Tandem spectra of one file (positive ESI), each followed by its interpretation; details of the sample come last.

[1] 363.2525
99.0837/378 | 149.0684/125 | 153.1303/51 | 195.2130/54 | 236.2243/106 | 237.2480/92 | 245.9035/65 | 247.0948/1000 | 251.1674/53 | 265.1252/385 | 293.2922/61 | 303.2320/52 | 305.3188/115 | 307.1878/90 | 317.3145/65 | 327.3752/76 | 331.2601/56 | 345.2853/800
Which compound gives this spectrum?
Best ion formula, uncertain: C22H35O4+. Some main peaks are unassigned, so the spectrum may be mixed. Retention 27.9 min.

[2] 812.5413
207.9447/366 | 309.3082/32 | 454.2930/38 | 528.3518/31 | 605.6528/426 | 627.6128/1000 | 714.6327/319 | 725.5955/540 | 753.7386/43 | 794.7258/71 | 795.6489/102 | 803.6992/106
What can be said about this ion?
Best ion formula, uncertain: C44H79NO10P+. Some main peaks are unassigned, so the spectrum may be mixed. Retention 27.7 min.

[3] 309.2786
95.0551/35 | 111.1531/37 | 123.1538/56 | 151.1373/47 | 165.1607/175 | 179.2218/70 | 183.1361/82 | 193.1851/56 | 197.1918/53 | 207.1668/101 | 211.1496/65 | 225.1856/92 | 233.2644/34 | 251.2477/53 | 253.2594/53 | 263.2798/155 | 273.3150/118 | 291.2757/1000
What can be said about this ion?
Best ion formula, uncertain: C20H37O2+. Some main peaks are unassigned, so the spectrum may be mixed. Retention 27.5 min.

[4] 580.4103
291.1936/111 C18H27O3+ | 375.2509/71 C23H35O4+ | 376.2589/213 C21H34N3O3+ | 412.2951/135 C25H38N3O2+ | 440.2900/371 C26H38N3O3+ | 496.3517/1000 C30H46N3O3+ loss of C5H8O | 524.3471/262 C31H46N3O4+ loss of C4H8 | 580.4095/242 C35H54N3O4+ (precursor)
Identity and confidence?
Best ion formula, uncertain: C35H54N3O4+. Retention 27.0 min.

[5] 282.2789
95.0854/43 C7H11+ | 97.1010/59 C7H13+ | 100.0755/27 C5H10NO+ | 109.1009/40 C8H13+ | 111.1166/45 C8H15+ | 114.0911/49 C6H12NO+ | 121.1008/26 C9H13+ | 123.1166/23 C9H15+ | 128.1067/39 C7H14NO+ | 135.1164/46 C10H15+ | 142.1223/37 C8H16NO+ | 149.1320/41 C11H17+ | 156.1378/29 C9H18NO+ | 163.1476/27 | 170.1534/26 C10H20NO+ | 247.2411/196 C18H31+ loss of H2O + NH3 | 265.2518/201 C18H33O+ loss of NH3 | 282.2783/1000 C18H36NO+ (precursor)
What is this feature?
A weak lead: FA 18:1 amide, C18H35NO, [M+H]+. Retention 28.2 min.

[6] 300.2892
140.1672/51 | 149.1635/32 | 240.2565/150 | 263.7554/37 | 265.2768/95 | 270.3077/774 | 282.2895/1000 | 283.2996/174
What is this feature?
Ion formula C18H38NO2+; adduct and structure open. Retention 28.0 min.

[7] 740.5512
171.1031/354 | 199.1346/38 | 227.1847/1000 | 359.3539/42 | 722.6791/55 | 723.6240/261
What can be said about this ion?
Ion formula C38H78NO12+; adduct and structure open. A better scan would help confirm this. Some main peaks are unassigned, so the spectrum may be mixed. Retention 27.6 min.

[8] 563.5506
282.2401/1000 C17H32NO2+ | 503.4490/36 | 507.4147/42 | 545.4747/110 | 546.4730/37
What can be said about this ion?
Best ion formula, uncertain: C36H71N2O2+. A better scan would help confirm this. Retention 27.5 min.

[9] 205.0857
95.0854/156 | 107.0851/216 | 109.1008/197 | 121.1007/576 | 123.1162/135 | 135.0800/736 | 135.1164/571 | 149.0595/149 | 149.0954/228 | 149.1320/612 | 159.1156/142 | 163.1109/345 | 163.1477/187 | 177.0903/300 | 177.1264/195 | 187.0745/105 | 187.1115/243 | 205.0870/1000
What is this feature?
Ion formula C12H13O3+; adduct and structure open. Retention 27.4 min.

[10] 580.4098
412.2943/38 | 440.2893/106 C26H38N3O3+ | 496.3510/1000 C30H46N3O3+ loss of C5H8O | 580.4086/168 C35H54N3O4+ (precursor)
Annotation?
Best ion formula, uncertain: C35H54N3O4+. Retention 28.0 min.

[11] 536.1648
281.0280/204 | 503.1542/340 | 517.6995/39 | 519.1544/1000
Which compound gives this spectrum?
Likely siloxane background ion. A better scan would help confirm this. Retention 27.1 min.

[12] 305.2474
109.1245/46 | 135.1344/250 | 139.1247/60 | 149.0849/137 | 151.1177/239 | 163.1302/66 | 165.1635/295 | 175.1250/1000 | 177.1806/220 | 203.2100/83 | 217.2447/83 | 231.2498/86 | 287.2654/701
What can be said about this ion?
Best ion formula, uncertain: C20H33O2+. A better scan would help confirm this. Some main peaks are unassigned, so the spectrum may be mixed. Retention 27.3 min.

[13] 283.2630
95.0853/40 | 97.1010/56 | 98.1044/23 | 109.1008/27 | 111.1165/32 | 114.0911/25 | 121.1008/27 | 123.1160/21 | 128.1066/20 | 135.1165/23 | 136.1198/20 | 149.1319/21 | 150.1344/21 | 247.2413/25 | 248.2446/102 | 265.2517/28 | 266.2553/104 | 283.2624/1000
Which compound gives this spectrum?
C18H35O2+; most likely C18H34O2 as [M+H]+. No structure assigned. Retention 28.1 min.

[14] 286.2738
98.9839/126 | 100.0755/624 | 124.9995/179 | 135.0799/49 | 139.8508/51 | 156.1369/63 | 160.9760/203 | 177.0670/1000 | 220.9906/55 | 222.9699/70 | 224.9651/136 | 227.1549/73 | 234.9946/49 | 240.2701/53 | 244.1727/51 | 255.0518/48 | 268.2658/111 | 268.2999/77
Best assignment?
C17H36NO2+; most likely C17H35NO2 as [M+H]+. No structure assigned. Retention 27.1 min.

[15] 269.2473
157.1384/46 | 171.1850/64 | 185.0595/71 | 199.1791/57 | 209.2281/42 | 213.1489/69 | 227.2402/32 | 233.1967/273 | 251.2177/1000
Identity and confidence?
Best ion formula, uncertain: C17H33O2+. Another ion of the same compound would help confirm this. Some main peaks are unassigned, so the spectrum may be mixed. Retention 27.0 min.

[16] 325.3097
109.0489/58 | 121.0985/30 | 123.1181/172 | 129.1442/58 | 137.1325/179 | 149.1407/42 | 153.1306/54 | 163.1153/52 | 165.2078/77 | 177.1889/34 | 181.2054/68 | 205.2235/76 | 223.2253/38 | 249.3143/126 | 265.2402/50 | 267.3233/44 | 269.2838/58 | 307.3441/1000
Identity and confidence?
Best ion formula, uncertain: C21H41O2+. Retention 28.1 min.

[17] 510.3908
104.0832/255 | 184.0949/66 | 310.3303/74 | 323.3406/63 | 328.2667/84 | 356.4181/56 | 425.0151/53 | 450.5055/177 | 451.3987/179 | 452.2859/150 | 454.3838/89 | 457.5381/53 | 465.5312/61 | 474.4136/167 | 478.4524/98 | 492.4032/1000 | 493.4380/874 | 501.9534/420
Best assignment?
Ion formula C26H57NO6P+; adduct and structure open. A better scan would help confirm this. Retention 28.1 min.

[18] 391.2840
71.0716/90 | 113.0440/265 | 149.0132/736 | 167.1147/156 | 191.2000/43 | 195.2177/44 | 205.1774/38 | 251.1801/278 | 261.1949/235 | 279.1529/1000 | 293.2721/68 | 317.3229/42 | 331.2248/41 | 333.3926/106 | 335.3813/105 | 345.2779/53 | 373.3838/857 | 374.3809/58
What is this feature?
Best ion formula, uncertain: C24H39O4+. Some main peaks are unassigned, so the spectrum may be mixed. Retention 28.3 min.

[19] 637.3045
117.0542/59 C5H9O3+ | 147.1164/128 C11H15+ | 239.0460/71 C11H12O4P+ | 295.1083/37 | 309.2777/200 C20H37O2+ | 310.2812/110 | 337.0228/513 | 393.0852/631 C15H23O8P2+ | 469.1159/195 C21H27O8P2+ | 525.1785/822 C25H35O8P2+ | 581.2404/1000 C29H43O8P2+ loss of C4H8
Annotation?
Best ion formula, uncertain: C33H51O8P2+. Retention 27.9 min.
Ranked candidates for C33H50O8P2 [M+H]+: CC(C)(C)c1ccc(OP2(=O)OCC3(CO2)COP(=O)(Oc2ccc(C(C)(C)C)cc2C(C)(C)C)OC3)c(C(C)(C)C)c1 (28%); something else (72%)

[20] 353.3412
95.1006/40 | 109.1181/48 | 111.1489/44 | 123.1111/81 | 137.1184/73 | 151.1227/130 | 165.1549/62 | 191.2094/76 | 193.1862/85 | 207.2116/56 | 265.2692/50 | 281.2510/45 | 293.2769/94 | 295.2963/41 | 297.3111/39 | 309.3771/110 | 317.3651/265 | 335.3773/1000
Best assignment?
Ion formula C23H45O2+; adduct and structure open. A better scan would help confirm this. Some main peaks are unassigned, so the spectrum may be mixed. Retention 27.8 min.

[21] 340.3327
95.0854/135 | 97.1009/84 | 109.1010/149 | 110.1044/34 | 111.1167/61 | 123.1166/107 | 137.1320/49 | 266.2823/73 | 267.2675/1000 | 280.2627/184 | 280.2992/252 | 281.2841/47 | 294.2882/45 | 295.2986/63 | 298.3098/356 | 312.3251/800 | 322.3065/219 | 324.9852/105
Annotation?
Small ions: 123.1166 C9H15+, 111.1167 C8H15+, 109.1010 C8H13+, 97.1009 C7H13+, 95.0854 C7H11+. Ranked ion formulas (unconfirmed): C20H42N3O+, score 0.10. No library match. Retention 26.6 min.

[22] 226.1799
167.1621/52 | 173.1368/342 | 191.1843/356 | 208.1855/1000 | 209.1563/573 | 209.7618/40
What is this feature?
Best ion formula, uncertain: C13H24NO2+. Some main peaks are unassigned, so the spectrum may be mixed. Retention 28.4 min.

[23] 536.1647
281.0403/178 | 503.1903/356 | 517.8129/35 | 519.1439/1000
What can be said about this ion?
Likely siloxane background ion. A better scan would help confirm this. Retention 28.2 min.

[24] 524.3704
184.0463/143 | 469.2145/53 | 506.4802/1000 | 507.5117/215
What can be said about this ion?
Best ion formula, uncertain: C26H55NO7P+. Some main peaks are unassigned, so the spectrum may be mixed. Retention 27.7 min.

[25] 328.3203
97.1010/36 | 198.1843/32 | 212.2003/34 | 267.2674/184 C18H35O+ loss of C2H7NO | 286.3097/37 | 300.3256/43 C19H42NO+ loss of CO | 310.3094/1000 C20H40NO+ loss of H2O | 328.3206/355 C20H42NO2+ (precursor)
Annotation?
[M+H]+ of C20H41NO2; a weak lead is NAE 18:0, CCCCCCCCCCCCCCCCCC(=O)NCCO or something close to it. Retention 28.1 min.
Ranked candidates for C20H41NO2 [M+H]+: NAE 18:0, CCCCCCCCCCCCCCCCCC(=O)NCCO (18%); N-(hydroxymethyl)-N-methyloctadecanamide, CCCCCCCCCCCCCCCCCC(=O)N(C)CO (7%); something else (75%)

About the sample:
Sample origin: Homo sapiens
Mass spectrometer: LTQ Orbitrap Velos
Sample metadata: treatment: mock infection (control); method: lipidomics LC-MS/MS, HSST3 column, positive mode; material: primary lung fibroblasts; time: 0 h
Study: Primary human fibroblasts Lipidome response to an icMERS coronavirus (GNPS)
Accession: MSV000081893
